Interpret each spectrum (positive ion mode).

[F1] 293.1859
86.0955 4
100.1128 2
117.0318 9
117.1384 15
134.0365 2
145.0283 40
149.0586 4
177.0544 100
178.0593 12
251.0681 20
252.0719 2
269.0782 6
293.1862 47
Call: Likely formula C16H24N2O3 ([M+H]+, ion C16H25N2O3+). Likely class: Cinnamic acids and derivatives. Estimated probability 0.89. tR 1.9 min.
Possible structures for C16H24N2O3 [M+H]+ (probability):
- CNCCCCCNC(=O)C=Cc1ccc(O)c(OC)c1 (in silico), p=12%
- COc1cc(C=CC(=O)NCCCCCCN)ccc1O (in silico), p=7%
- none of these, p=81%
Peaks:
- 117.1384 C6H17N2+ (loss of C10H8O3)
- 145.0283 C9H5O2+ (loss of C7H20N2O)
- 149.0586 C9H9O2+ (loss of C7H16N2O)
- 177.0544 C10H9O3+ (loss of C6H16N2)
- 293.1862 C16H25N2O3+ precursor

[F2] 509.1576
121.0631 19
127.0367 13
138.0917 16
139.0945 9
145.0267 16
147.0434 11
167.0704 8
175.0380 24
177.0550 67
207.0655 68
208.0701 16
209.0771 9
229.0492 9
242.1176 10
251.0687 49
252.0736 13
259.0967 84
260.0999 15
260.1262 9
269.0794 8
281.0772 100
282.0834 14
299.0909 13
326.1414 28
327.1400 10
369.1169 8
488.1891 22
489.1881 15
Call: By mass alone: 167.0704 C9H11O3+, 138.0917 C8H12NO+. No confident formula. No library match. tR 1.9 min.

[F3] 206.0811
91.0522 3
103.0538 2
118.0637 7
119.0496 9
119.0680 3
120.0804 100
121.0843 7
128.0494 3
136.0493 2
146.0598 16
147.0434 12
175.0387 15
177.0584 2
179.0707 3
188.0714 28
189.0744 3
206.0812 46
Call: Likely formula C11H11NO3 ([M+H]+, ion C11H12NO3+). Estimated probability 0.89. tR 2.0 min.
Peaks:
- 119.0496 C8H7O+ (loss of C3H5NO2)
- 120.0804 C8H10N+ (loss of C3H2O3)
- 146.0598 C9H8NO+ (loss of C2H4O2)
- 147.0434 C9H7O2+ (loss of C2H5NO)
- 175.0387 C10H7O3+ (loss of CH5N)
- 206.0812 C11H12NO3+ precursor

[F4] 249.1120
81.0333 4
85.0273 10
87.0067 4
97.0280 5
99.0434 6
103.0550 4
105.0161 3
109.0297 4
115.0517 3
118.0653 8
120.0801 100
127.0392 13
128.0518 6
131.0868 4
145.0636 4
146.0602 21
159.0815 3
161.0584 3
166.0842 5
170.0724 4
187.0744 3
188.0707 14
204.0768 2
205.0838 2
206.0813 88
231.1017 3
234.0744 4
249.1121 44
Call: By mass alone: 127.0392 C6H7O3+, 120.0801 C8H10N+, 118.0653 C8H8N+. No confident formula. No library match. tR 2.0 min.

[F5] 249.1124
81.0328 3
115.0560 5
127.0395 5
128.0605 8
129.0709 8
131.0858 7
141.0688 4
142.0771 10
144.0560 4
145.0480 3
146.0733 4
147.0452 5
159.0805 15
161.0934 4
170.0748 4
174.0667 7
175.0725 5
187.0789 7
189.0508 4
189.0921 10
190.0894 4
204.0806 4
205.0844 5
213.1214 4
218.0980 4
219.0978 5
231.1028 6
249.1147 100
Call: Neutral losses: C2H4O2 to 189.0921. By mass alone: 131.0858 C10H11+. No confident formula. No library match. tR 2.0 min.

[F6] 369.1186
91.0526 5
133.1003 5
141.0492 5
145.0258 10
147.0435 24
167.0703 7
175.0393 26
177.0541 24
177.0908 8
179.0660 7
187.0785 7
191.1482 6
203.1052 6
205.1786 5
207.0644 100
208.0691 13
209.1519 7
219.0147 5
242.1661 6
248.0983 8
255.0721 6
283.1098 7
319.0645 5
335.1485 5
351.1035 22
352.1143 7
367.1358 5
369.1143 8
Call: Likely formula C17H20O9 ([M+H]+, ion C17H21O9+). Estimated probability 0.83. tR 2.1 min.
Peaks:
- 133.1003 C10H13+
- 147.0435 C9H7O2+
- 167.0703 C9H11O3+
- 175.0393 C10H7O3+ (loss of C7H14O6)
- 177.0541 C10H9O3+ (loss of C7H12O6)
- 177.0908 C11H13O2+ (loss of C6H8O7)
- 207.0644 C11H11O4+ (loss of C6H10O5)
- 369.1143 C17H21O9+ precursor

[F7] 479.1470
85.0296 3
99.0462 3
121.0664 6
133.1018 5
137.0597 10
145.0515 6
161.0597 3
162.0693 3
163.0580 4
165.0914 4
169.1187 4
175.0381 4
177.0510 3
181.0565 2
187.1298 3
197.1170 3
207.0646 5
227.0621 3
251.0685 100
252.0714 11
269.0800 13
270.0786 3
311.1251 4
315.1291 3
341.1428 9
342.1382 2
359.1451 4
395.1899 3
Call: The ion is C28H24NaO6+. A better scan would help confirm this. Estimated probability 0.97. tR 2.1 min.
Peaks:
- 133.1018 C10H13+
- 137.0597 C8H9O2+
- 175.0381 C10H7O3+
- 207.0646 C11H11O4+
- 251.0685 C14H12NaO3+
- 269.0800 C16H13O4+

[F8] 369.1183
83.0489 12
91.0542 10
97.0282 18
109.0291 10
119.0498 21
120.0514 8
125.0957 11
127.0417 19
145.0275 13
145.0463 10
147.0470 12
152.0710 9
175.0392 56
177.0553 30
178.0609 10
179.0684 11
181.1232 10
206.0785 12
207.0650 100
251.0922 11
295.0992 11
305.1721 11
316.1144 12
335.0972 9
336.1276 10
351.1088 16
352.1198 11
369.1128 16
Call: Likely formula C17H20O9 ([M+H]+, ion C17H21O9+). Estimated probability 0.82. tR 2.1 min.
Peaks:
- 83.0489 C5H7O+
- 91.0542 C7H7+
- 97.0282 C5H5O2+
- 109.0291 C6H5O2+
- 119.0498 C8H7O+
- 125.0957 C8H13O+
- 145.0275 C9H5O2+
- 175.0392 C10H7O3+ (loss of C7H14O6)
- 177.0553 C10H9O3+ (loss of C7H12O6)
- 207.0650 C11H11O4+ (loss of C6H10O5)
- 316.1144 C14H20O8+•

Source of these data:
Organism or sample type: Citrus sinensis
Acquired on: maXis 4G
Preparation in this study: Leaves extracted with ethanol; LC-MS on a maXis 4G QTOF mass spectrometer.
Extract: ethanol
Material: leaf
Method: maXis 4G LC-MS
Data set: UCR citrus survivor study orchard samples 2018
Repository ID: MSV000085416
